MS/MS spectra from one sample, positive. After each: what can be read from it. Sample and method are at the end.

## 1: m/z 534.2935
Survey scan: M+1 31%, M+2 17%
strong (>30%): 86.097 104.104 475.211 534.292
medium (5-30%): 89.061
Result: Tentative composition C24H50KNO7P+. A better scan would help confirm this. Eluted at 2.6 min.

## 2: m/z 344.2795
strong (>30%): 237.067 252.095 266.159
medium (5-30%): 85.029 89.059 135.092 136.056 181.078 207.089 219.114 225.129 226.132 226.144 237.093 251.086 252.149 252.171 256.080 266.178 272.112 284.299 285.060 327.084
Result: Tentative composition C19H38NO4+. A better scan would help confirm this. Some main peaks are unassigned, so the spectrum may be mixed. The spectrum may be mixed. Eluted at 2.6 min.

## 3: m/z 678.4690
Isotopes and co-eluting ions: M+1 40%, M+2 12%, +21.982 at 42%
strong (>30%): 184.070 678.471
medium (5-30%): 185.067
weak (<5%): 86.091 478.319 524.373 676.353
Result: Composition C35H69NO9P+; not identified further. Eluted at 2.6 min.

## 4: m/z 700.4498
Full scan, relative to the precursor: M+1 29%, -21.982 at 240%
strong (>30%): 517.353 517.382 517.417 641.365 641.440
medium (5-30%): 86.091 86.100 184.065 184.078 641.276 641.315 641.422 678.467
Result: Composition C35H68NNaO9P+; not identified further. Class: Glycerophospholipids. This ion alone may not settle the call. Confidence 0.93. Eluted at 2.6 min.
Peak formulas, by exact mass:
  641.422: C35H62O8P+ (loss of H6NNaO)

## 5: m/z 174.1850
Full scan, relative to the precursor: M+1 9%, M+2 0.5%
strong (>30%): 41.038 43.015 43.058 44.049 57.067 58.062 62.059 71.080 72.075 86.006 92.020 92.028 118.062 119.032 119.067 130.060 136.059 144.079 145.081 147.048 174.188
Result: Tentative composition C10H24NO+. Some main peaks are unassigned, so the spectrum may be mixed. Eluted at 2.6 min.

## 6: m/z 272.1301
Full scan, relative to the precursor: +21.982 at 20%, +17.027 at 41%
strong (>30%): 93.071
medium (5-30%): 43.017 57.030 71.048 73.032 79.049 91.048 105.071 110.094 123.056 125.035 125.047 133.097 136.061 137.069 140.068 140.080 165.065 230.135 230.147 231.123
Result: By mass alone: 93.071 C7H9+, 43.017 C2H3O+. No confident formula. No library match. Eluted at 2.6 min.

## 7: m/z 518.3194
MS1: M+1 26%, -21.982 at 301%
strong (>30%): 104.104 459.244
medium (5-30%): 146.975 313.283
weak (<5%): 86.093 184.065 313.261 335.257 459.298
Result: Likely the lipid LPC 16:0 (C24H50NO7P, [M+Na]+). Confidence 0.71. Eluted at 2.6 min.
Peak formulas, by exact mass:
  459.244: C21H41NaO7P+ (loss of C3H9N)

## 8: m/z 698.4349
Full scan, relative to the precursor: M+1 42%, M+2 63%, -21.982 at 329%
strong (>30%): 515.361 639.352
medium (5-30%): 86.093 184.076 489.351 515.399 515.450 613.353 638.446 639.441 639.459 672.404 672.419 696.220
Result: Tentative composition C35H66NNaO9P+. Eluted at 2.6 min.

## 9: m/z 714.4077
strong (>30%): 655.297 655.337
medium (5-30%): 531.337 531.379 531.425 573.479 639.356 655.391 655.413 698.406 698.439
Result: Tentatively the lipid PS O-29:2 (C35H66NO9P, [M+K]+). This ion alone may not settle the call. Confidence 0.64. The spectrum may be mixed. Eluted at 2.6 min.
Peak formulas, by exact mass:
  531.337: C30H53KO3P+ (loss of C5H13NO6)
  655.337: C32H57KO9P+ (loss of C3H9N)

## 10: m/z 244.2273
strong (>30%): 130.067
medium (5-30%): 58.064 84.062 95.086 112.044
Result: By mass alone: 58.064 C3H8N+. No confident formula. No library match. The spectrum may be mixed. Eluted at 2.6 min.

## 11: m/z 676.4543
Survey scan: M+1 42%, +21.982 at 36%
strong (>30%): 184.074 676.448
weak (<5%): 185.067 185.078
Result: Ion C35H67NO9P+, likely [M+H]+ of C35H66NO9P; structure open. A better scan would help confirm this. Confidence 0.81. Eluted at 2.6 min.

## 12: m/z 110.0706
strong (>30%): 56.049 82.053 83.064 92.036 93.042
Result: Ion C5H8N3+, likely [M+H]+ of C5H7N3; structure open. Confidence 0.87. Eluted at 2.6 min.
Structure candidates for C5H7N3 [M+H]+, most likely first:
  3,4-diaminopyridine, N=c1cc[nH]cc1N (0.34)
  4-ethylidene-1H-1,3,5-triazine, CC=C1N=CNC=N1 (0.03)
  not listed (0.63)
Peak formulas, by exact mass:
  56.049: C3H6N+ (loss of C2H2N2)

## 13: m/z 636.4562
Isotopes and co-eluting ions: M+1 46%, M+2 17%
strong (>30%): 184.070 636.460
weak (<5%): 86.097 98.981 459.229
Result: Tentative composition C33H67NO8P+. A better scan would help confirm this. Eluted at 2.6 min.

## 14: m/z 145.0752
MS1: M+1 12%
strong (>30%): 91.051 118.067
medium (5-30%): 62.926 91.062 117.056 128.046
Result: Composition C9H9N2+; not identified further. A better scan would help confirm this. Some main peaks are unassigned, so the spectrum may be mixed. Eluted at 2.6 min.

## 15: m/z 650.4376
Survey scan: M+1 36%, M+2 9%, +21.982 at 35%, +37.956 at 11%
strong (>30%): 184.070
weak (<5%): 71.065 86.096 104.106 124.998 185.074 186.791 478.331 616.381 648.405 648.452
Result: Composition C33H65NO9P+; not identified further. A better scan would help confirm this. Eluted at 2.6 min.

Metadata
Sample origin: Homo sapiens
Instrument: ABI Sciex 6600 TripleTOF
Material: Cultured cells
Strain: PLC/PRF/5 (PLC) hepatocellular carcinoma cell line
Genotype: wild type
Sample: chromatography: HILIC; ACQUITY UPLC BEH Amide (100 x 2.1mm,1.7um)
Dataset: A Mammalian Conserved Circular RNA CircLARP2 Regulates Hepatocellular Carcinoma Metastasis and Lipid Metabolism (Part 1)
